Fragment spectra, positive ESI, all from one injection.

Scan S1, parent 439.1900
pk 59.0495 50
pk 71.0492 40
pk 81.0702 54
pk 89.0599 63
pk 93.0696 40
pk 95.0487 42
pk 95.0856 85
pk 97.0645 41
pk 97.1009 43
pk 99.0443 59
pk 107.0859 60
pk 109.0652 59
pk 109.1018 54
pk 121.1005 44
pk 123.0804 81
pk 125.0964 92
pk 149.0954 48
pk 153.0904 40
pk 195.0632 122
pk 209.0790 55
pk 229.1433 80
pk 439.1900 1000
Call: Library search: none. No confident formula. Low-mass fragments fit 125.0964 C8H13O+, 123.0804 C8H11O+, 109.1018 C8H13+, 109.0652 C7H9O+, 107.0859 C8H11+, 99.0443 C5H7O2+, 97.1009 C7H13+, 95.0856 C7H11+, 93.0696 C7H9+, 89.0599 C4H9O2+, 81.0702 C6H9+, 71.0492 C4H7O+, 59.0495 C3H7O+. Possible markers: 89.0599 (polyethylene glycol unit). RT 212 s.

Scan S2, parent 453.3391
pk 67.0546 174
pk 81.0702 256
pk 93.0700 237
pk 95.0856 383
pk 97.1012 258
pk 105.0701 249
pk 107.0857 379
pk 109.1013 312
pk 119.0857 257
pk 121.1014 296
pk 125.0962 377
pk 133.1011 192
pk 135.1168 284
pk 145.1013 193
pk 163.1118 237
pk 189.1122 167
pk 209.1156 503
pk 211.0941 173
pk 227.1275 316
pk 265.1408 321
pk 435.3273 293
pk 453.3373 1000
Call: Tentative composition C30H45O3+. RT 259 s.
Peak assignments: 67.0546 = C5H7+; 81.0702 = C6H9+; 93.0700 = C7H9+; 95.0856 = C7H11+; 97.1012 = C7H13+; 105.0701 = C8H9+; 107.0857 = C8H11+; 109.1013 = C8H13+; 119.0857 = C9H11+; 125.0962 = C8H13O+; 133.1011 = C10H13+; 135.1168 = C10H15+; 145.1013 = C11H13+; 163.1118 = C11H15O+; 435.3273 = C30H43O2+ (H2O lost); 453.3373 = C30H45O3+ (precursor)

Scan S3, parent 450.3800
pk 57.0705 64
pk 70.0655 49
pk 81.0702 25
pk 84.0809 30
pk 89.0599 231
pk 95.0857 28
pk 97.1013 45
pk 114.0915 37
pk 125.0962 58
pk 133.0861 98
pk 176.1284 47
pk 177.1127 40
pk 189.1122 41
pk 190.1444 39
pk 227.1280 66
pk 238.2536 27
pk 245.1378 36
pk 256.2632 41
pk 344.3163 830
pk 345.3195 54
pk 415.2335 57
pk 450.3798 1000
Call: Tentative composition C24H52NO6+. RT 270 s.
Structure candidates for C24H51NO6 [M+H]+, most likely first: CCCCCCCCCCCCN(CCOCCOCCO)CCOCCOCCO: 0.44; something else: 0.56
Peak assignments: 57.0705 = C4H9+; 70.0655 = C4H8N+; 97.1013 = C7H13+; 114.0915 = C6H12NO+; 125.0962 = C8H13O+; 176.1284 = C8H18NO3+; 189.1122 = C9H17O4+; 190.1444 = C9H20NO3+; 227.1280 = C12H19O4+; 245.1378 = C12H21O5+; 256.2632 = C16H34NO+; 344.3163 = C20H42NO3+; 450.3798 = C24H52NO6+ (precursor)

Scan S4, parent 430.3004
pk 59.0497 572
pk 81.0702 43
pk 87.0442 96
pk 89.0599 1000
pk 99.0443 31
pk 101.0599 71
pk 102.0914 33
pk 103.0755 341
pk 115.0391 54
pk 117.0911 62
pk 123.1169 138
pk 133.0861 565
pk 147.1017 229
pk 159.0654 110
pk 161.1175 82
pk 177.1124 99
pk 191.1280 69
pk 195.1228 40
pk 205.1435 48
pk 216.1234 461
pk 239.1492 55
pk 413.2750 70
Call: Tentative composition C19H44NO9+. Class: Organooxygen compounds. RT 157 s.
Peak assignments: 59.0497 = C3H7O+; 81.0702 = C6H9+; 87.0442 = C4H7O2+; 89.0599 = C4H9O2+; 101.0599 = C5H9O2+; 103.0755 = C5H11O2+; 115.0391 = C5H7O3+; 117.0911 = C6H13O2+; 123.1169 = C9H15+; 133.0861 = C6H13O3+; 147.1017 = C7H15O3+; 159.0654 = C7H11O4+; 161.1175 = C8H17O3+; 177.1124 = C8H17O4+; 191.1280 = C9H19O4+; 205.1435 = C10H21O4+; 216.1234 = C10H18NO4+; 239.1492 = C10H23O6+; 413.2750 = C19H41O9+ (NH3 lost)

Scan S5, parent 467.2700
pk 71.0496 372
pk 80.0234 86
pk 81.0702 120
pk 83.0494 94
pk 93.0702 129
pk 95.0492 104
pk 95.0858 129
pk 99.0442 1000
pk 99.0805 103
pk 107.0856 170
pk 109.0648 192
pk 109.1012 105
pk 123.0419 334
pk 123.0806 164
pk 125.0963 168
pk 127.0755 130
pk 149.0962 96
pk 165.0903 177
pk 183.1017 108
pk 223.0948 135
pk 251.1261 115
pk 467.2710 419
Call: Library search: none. No confident formula. Low-mass fragments fit 149.0962 C10H13O+, 127.0755 C7H11O2+, 125.0963 C8H13O+, 123.0806 C8H11O+, 109.1012 C8H13+, 109.0648 C7H9O+, 107.0856 C8H11+, 99.0805 C6H11O+, 99.0442 C5H7O2+, 95.0858 C7H11+, 95.0492 C6H7O+, 93.0702 C7H9+, 83.0494 C5H7O+, 81.0702 C6H9+, 71.0496 C4H7O+. RT 236 s.

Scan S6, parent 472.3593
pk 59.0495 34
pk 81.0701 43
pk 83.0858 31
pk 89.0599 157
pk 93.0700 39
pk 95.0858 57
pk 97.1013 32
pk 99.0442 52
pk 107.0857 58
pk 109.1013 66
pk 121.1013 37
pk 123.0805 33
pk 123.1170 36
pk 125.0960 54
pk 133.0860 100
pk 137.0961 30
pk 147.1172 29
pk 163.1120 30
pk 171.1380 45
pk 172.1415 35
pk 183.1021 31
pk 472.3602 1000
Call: Tentative composition C24H51NNaO6+. This ion alone may not settle the call. RT 274 s.
Peak assignments: 59.0495 = C3H7O+; 81.0701 = C6H9+; 83.0858 = C6H11+; 93.0700 = C7H9+; 95.0858 = C7H11+; 97.1013 = C7H13+; 99.0442 = C5H7O2+; 107.0857 = C8H11+; 109.1013 = C8H13+; 123.0805 = C8H11O+; 123.1170 = C9H15+; 125.0960 = C8H13O+; 137.0961 = C9H13O+; 147.1172 = C11H15+; 163.1120 = C11H15O+; 171.1380 = C10H19O2+; 183.1021 = C10H15O3+; 472.3602 = C24H51NNaO6+ (precursor)

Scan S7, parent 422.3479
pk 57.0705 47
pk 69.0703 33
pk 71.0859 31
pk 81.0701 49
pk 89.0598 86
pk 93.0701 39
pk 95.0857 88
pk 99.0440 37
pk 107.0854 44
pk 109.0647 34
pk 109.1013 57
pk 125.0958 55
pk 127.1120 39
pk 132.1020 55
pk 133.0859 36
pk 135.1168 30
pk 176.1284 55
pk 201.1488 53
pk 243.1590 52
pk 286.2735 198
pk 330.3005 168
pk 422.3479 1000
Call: Ion C22H48NO6+, likely [M]+ of C22H48NO6; structure open. RT 269 s.
Structure candidates for C22H48NO6 [M]+, most likely first: CCCCCCCCCCCC[N+](CCOCCO)(CC(O)CO)CC(O)CO (in silico): 0.11; something else: 0.89
Peak assignments: 57.0705 = C4H9+; 69.0703 = C5H9+; 71.0859 = C5H11+; 81.0701 = C6H9+; 93.0701 = C7H9+; 95.0857 = C7H11+; 99.0440 = C5H7O2+; 107.0854 = C8H11+; 109.0647 = C7H9O+; 109.1013 = C8H13+; 125.0958 = C8H13O+; 127.1120 = C8H15O+; 132.1020 = C6H14NO2+; 135.1168 = C10H15+; 176.1284 = C8H18NO3+; 201.1488 = C11H21O3+; 286.2735 = C17H36NO2+; 330.3005 = C19H40NO3+ (C3H8O3 lost); 422.3479 = C22H48NO6+ (precursor)

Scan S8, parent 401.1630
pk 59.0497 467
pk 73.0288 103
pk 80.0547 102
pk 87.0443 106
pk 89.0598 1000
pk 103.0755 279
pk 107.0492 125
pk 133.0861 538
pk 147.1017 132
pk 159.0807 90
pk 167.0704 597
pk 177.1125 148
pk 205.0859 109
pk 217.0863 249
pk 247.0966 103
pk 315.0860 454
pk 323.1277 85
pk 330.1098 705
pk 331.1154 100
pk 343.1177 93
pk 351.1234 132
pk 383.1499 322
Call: Reads as calcium adduct ion (CaC16H29N2O7+). RT 165 s.

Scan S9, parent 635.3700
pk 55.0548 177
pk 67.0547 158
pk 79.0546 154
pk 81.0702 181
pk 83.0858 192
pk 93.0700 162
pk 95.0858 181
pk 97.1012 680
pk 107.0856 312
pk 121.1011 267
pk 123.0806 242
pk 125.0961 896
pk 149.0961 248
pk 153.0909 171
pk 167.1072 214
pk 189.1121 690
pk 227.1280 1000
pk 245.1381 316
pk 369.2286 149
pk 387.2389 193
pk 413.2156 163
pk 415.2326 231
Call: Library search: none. Formula candidates: C35H56O8P+, score 0.31; C37H51N2O7+, score 0.11. Low-mass fragments fit 167.1072 C10H15O2+, 149.0961 C10H13O+, 125.0961 C8H13O+, 123.0806 C8H11O+, 107.0856 C8H11+, 97.1012 C7H13+, 95.0858 C7H11+, 93.0700 C7H9+, 83.0858 C6H11+, 81.0702 C6H9+, 79.0546 C6H7+, 67.0547 C5H7+, 55.0548 C4H7+. RT 259 s.

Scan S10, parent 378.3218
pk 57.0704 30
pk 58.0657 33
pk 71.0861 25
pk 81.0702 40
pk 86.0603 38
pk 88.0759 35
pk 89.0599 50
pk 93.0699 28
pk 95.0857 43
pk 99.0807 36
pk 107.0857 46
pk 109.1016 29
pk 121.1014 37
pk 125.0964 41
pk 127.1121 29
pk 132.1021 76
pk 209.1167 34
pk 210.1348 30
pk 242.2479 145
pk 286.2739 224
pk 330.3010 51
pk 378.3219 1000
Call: Ion C20H44NO5+, likely [M]+ of C20H44NO5; structure open. RT 268 s.
Structure candidates for C20H44NO5 [M]+, most likely first: CCCCCCCCCCCC[N+](CCO)(CC(O)CO)CC(O)CO (in silico): 0.15; something else: 0.85
Peak assignments: 57.0704 = C4H9+; 58.0657 = C3H8N+; 71.0861 = C5H11+; 81.0702 = C6H9+; 86.0603 = C4H8NO+; 88.0759 = C4H10NO+; 93.0699 = C7H9+; 95.0857 = C7H11+; 99.0807 = C6H11O+; 107.0857 = C8H11+; 109.1016 = C8H13+; 125.0964 = C8H13O+; 127.1121 = C8H15O+; 132.1021 = C6H14NO2+; 210.1348 = C8H20NO5+; 242.2479 = C15H32NO+; 286.2739 = C17H36NO2+ (C3H8O3 lost); 330.3010 = C19H40NO3+ (CH4O2 lost); 378.3219 = C20H44NO5+ (precursor)

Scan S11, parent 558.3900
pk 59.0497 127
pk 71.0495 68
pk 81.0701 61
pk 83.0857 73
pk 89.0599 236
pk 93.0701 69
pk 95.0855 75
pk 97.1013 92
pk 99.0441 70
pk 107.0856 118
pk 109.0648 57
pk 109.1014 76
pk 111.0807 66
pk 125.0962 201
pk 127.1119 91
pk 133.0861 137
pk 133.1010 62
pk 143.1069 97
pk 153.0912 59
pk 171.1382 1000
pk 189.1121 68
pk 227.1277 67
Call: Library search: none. No confident formula. Low-mass fragments fit 171.1382 C10H19O2+, 143.1069 C8H15O2+, 133.1010 C10H13+, 133.0861 C6H13O3+, 127.1119 C8H15O+, 125.0962 C8H13O+, 111.0807 C7H11O+, 109.1014 C8H13+, 109.0648 C7H9O+, 107.0856 C8H11+, 99.0441 C5H7O2+, 97.1013 C7H13+, 95.0855 C7H11+, 93.0701 C7H9+, 89.0599 C4H9O2+, 83.0857 C6H11+, 81.0701 C6H9+, 71.0495 C4H7O+, 59.0497 C3H7O+. Possible markers: 89.0599 (polyethylene glycol unit). RT 274 s.

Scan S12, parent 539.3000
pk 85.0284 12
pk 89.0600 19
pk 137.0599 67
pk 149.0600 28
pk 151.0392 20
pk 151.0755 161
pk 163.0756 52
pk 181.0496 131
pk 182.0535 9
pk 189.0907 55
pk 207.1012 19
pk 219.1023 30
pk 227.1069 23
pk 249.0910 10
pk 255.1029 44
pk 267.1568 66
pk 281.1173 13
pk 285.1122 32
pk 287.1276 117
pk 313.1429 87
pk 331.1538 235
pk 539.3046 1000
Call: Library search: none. Formula candidates: C32H43O7+, score 0.84. Assuming C32H43O7+: main product ions: 331.1538 C19H23O5+, 313.1429 C19H21O4+, 287.1276 C17H19O4+, 285.1122 C17H17O4+, 281.1173 C18H17O3+, 255.1029 C16H15O3+, 249.0910 C17H13O2+, 227.1069 C15H15O2+, 219.1023 C13H15O3+, 207.1012 C12H15O3+, 189.0907 C12H13O2+, 181.0496 C9H9O4+, 163.0756 C10H11O2+, 151.0755 C9H11O2+, 151.0392 C8H7O3+, 149.0600 C9H9O2+, 137.0599 C8H9O2+, 85.0284 C4H5O2+. RT 149 s.

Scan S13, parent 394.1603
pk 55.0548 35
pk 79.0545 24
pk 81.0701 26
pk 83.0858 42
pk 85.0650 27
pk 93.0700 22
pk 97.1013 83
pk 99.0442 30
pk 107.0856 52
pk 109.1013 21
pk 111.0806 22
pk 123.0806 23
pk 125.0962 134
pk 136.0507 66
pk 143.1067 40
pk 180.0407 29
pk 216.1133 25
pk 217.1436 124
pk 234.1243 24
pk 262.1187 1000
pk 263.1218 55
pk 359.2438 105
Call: Tentative composition C18H24N3O7+. RT 214 s.
Peak assignments: 83.0858 = C6H11+; 97.1013 = C7H13+; 107.0856 = C8H11+; 125.0962 = C8H13O+; 136.0507 = C6H6N3O+; 262.1187 = C13H16N3O3+

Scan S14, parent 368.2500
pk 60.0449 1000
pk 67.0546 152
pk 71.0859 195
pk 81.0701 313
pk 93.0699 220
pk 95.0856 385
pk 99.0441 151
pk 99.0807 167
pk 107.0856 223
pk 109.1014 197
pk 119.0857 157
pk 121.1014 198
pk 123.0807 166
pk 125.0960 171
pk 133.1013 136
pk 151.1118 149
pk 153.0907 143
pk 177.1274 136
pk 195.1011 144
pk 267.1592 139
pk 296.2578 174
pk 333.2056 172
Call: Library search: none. No confident formula. Low-mass fragments fit 151.1118 C10H15O+, 133.1013 C10H13+, 125.0960 C8H13O+, 123.0807 C8H11O+, 119.0857 C9H11+, 109.1014 C8H13+, 107.0856 C8H11+, 99.0807 C6H11O+, 99.0441 C5H7O2+, 95.0856 C7H11+, 93.0699 C7H9+, 81.0701 C6H9+, 71.0859 C5H11+, 67.0546 C5H7+, 60.0449 C2H6NO+. RT 259 s.

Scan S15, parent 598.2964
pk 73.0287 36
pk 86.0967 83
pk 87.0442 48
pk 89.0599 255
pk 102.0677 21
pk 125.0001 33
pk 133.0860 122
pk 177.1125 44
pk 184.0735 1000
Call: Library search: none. Formula candidates: C28H44N3O11+, score 0.12. Low-mass fragments fit 133.0860 C6H13O3+, 89.0599 C4H9O2+, 86.0967 C5H12N+. Possible markers: 89.0599 (polyethylene glycol unit). RT 198 s.

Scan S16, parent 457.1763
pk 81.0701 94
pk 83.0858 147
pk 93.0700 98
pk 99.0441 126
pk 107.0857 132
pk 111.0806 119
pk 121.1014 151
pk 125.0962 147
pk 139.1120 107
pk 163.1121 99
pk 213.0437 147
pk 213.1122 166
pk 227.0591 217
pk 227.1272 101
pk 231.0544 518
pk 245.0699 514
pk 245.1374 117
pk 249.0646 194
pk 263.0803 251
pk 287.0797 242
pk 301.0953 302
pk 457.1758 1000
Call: Tentative composition C22H26ClN6O3+. This ion alone may not settle the call. RT 227 s.
Peak assignments: 81.0701 = C6H9+; 83.0858 = C6H11+; 93.0700 = C7H9+; 99.0441 = C5H7O2+; 107.0857 = C8H11+; 111.0806 = C7H11O+; 125.0962 = C8H13O+; 139.1120 = C9H15O+; 163.1121 = C11H15O+; 213.0437 = C9H10ClN2O2+; 213.1122 = C6H18ClN4O2+; 227.0591 = C10H12ClN2O2+; 249.0646 = C10H10ClN6+; 263.0803 = C11H12ClN6+; 301.0953 = C14H14ClN6+; 457.1758 = C22H26ClN6O3+ (precursor)

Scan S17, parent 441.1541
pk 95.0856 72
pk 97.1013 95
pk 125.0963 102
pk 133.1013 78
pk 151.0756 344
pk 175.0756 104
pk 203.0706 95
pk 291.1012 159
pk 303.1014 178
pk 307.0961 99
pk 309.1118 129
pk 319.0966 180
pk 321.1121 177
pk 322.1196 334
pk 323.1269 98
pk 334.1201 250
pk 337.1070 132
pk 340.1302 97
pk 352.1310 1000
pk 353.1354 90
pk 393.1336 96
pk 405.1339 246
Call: Tentative composition C24H25O8+. RT 243 s.
Peak assignments: 95.0856 = C7H11+; 97.1013 = C7H13+; 125.0963 = C8H13O+; 133.1013 = C10H13+; 151.0756 = C9H11O2+; 175.0756 = C11H11O2+; 203.0706 = C12H11O3+; 291.1012 = C19H15O3+; 303.1014 = C20H15O3+; 307.0961 = C19H15O4+; 309.1118 = C19H17O4+; 319.0966 = C20H15O4+; 321.1121 = C20H17O4+; 322.1196 = C20H18O4+•; 323.1269 = C20H19O4+; 334.1201 = C21H18O4+•; 337.1070 = C20H17O5+; 352.1310 = C21H20O5+•; 393.1336 = C23H21O6+ (CH4O2 lost); 405.1339 = C24H21O6+ (2 H2O lost)

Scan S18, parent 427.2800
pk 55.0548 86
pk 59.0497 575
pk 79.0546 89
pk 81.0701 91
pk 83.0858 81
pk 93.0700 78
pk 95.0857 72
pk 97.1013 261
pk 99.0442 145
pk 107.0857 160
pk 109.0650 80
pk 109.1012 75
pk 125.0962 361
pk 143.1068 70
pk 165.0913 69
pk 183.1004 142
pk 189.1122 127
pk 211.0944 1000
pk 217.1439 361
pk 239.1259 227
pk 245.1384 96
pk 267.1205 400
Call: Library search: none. No confident formula. Low-mass fragments fit 143.1068 C8H15O2+, 125.0962 C8H13O+, 109.1012 C8H13+, 109.0650 C7H9O+, 107.0857 C8H11+, 99.0442 C5H7O2+, 97.1013 C7H13+, 95.0857 C7H11+, 93.0700 C7H9+, 83.0858 C6H11+, 81.0701 C6H9+, 79.0546 C6H7+, 59.0497 C3H7O+, 55.0548 C4H7+. RT 224 s.

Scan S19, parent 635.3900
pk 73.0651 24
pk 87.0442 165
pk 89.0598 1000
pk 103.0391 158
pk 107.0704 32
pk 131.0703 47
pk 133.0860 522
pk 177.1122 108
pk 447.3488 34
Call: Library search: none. Formula candidates: C34H55N2O9+, score 0.39. Low-mass fragments fit 133.0860 C6H13O3+, 103.0391 C4H7O3+, 89.0598 C4H9O2+, 87.0442 C4H7O2+. Possible markers: 133.0860 (polyethylene glycol unit), 89.0598 (polyethylene glycol unit). RT 152 s.

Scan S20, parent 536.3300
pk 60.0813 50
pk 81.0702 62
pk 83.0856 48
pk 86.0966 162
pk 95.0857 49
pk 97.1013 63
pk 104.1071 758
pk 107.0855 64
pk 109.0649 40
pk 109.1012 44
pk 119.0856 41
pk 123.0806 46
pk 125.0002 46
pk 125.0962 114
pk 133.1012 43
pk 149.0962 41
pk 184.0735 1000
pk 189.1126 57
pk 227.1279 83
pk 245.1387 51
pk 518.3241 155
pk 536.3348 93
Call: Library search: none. No confident formula. Low-mass fragments fit 125.0962 C8H13O+, 107.0855 C8H11+, 104.1071 C5H14NO+, 97.1013 C7H13+, 86.0966 C5H12N+, 81.0702 C6H9+, 60.0813 C3H10N+. Possible markers: 104.1071 (choline). RT 259 s.

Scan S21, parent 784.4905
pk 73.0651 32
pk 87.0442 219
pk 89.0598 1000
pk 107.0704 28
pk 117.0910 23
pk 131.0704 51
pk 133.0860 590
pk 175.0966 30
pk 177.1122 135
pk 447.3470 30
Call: Likely HO-PEG17-OH, OCCOCCOCCOCCOCCOCCOCCOCCOCCOCCOCCOCCOCCOCCOCCOCCOCCO (C34H70O18, [M+NH4]+). RT 162 s.
Structure candidates for C34H70O18 [M+NH4]+, most likely first: HO-PEG17-OH, OCCOCCOCCOCCOCCOCCOCCOCCOCCOCCOCCOCCOCCOCCOCCOCCOCCO: 0.87; something else: 0.13
Peak assignments: 87.0442 = C4H7O2+; 89.0598 = C4H9O2+ (piece *CCOCCO); 131.0704 = C6H11O3+; 133.0860 = C6H13O3+ (piece *CCOCCOCCO); 177.1122 = C8H17O4+ (piece *CCOCCOCCOCCO)

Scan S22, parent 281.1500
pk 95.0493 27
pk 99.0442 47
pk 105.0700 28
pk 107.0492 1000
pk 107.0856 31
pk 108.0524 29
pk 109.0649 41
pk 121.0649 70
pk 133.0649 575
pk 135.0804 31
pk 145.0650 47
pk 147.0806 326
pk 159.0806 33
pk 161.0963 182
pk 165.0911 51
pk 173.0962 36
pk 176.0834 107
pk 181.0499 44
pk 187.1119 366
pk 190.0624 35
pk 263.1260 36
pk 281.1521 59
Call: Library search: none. No confident formula. Low-mass fragments fit 121.0649 C8H9O+, 107.0492 C7H7O+. RT 190 s.

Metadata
Sample origin: Homo sapiens
MS platform: Q Exactive
Sample metadata: extract: ethanol-water (9:1); material: oral cavity; method: C18 positive ESI, Q Exactive; clinical group: healthy
Data set: Amerindians UrbanizationGradient
Accession: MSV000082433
